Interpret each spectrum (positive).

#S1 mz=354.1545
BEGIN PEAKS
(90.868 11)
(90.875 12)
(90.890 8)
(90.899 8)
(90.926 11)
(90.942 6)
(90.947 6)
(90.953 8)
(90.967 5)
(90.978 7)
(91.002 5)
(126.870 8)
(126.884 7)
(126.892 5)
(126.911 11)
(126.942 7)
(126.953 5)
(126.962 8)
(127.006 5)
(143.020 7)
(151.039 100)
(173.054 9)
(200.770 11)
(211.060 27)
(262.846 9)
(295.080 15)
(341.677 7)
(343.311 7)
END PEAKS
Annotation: Mass differences fit C3H9N to 295.080. Tentative composition C17H24NO7+. Eluted at 4.4 min.

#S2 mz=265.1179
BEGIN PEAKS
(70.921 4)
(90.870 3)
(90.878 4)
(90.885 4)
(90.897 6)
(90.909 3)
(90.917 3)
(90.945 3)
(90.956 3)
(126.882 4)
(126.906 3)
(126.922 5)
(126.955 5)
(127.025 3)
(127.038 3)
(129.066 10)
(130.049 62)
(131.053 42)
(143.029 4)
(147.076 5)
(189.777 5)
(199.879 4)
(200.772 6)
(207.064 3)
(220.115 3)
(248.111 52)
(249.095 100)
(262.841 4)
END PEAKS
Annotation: Assigned ions: 147.076 C5H11N2O3+, 130.049 C5H8NO3+, 129.066 C5H9N2O2+. Tentative composition C13H17N2O4+. Some main peaks are unassigned, so the spectrum may be mixed. Eluted at 4.8 min.

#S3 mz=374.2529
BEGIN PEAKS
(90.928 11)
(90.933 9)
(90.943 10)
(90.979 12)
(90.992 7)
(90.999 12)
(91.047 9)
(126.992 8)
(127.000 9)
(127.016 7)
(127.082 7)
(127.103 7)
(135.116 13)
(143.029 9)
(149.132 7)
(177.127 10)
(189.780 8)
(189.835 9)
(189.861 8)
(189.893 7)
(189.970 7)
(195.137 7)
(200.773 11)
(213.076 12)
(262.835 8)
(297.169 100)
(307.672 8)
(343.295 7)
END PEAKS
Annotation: Fragments: 297.169 C16H25O5+, 195.137 C12H19O2+, 177.127 C12H17O+, 149.132 C11H17+, 135.116 C10H15+. Tentative composition C19H36NO6+. Eluted at 6.6 min.

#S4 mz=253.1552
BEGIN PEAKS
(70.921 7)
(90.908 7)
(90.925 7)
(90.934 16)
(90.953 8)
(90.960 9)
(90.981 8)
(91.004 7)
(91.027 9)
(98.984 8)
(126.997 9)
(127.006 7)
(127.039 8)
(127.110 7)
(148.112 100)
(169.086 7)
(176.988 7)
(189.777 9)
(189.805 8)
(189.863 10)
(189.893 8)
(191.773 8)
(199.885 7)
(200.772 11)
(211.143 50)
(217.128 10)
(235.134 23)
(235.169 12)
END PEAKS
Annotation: Mass differences fit C2H2O to 211.143. Tentative composition C13H21N2O3+. Class: Carboxylic acids and derivatives. This scan alone may not settle the call. Eluted at 6.8 min.

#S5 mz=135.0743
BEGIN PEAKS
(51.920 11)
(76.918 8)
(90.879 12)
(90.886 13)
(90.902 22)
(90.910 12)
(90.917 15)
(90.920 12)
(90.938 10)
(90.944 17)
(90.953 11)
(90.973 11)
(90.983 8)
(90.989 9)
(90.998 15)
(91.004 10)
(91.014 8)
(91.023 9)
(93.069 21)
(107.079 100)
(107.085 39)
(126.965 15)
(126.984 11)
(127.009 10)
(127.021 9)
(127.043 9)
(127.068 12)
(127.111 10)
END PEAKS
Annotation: Mass differences fit CO to 107.079. No formula scored well. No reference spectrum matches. Eluted at 7.8 min.

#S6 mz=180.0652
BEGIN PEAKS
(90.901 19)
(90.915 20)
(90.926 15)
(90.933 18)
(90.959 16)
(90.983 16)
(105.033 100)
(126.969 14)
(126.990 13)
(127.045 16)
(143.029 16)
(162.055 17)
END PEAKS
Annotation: Mass differences fit H2O to 162.055, C2H5NO2 to 105.033. Ion formula C9H10NO3+; adduct and structure open. This scan alone may not settle the call. Some main peaks are unassigned, so the spectrum may be mixed. Eluted at 8.0 min.

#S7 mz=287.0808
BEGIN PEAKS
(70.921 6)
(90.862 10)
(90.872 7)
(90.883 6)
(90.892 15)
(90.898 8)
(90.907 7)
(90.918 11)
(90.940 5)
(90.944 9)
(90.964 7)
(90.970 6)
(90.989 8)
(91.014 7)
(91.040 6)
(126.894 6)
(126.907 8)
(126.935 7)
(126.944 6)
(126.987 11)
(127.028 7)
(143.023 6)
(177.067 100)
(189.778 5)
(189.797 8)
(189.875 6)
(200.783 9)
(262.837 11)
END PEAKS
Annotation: Tentative composition C9H21O6P2+. This scan alone may not settle the call. Eluted at 10.3 min.
Structure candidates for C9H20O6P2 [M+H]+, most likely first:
- CCC1(COP(C)(=O)OC)COP(C)(=O)OC1 0.34
- other 0.66

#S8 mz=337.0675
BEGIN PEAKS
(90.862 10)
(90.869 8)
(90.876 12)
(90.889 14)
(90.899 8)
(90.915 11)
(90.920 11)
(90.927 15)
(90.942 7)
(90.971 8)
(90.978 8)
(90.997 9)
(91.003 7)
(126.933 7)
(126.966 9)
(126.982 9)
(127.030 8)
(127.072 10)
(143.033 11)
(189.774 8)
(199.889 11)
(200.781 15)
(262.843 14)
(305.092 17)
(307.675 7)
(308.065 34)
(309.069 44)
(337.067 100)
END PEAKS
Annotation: Main product ions: 91.003 C2H3O4+, 90.978 C3NaO2+. Tentative composition C17H14NaO6+. Eluted at 11.1 min.

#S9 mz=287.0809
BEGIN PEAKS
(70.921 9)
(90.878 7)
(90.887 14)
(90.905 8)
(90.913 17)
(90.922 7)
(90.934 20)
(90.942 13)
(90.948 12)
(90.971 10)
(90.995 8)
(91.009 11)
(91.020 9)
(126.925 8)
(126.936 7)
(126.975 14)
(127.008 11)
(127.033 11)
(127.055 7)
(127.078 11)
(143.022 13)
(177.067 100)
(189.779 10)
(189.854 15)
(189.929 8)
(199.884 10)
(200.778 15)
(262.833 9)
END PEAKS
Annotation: Tentative composition C9H21O6P2+. This scan alone may not settle the call. Some main peaks are unassigned, so the spectrum may be mixed. Eluted at 11.4 min.

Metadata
Organism: Homo sapiens
MS platform: LTQ Orbitrap
Time: 48 h
Treatment: blueberry (Vaccinium corymbosum) supplement
Material: urine
Method: positive ionization, DDA, LTQ Orbitrap
Project: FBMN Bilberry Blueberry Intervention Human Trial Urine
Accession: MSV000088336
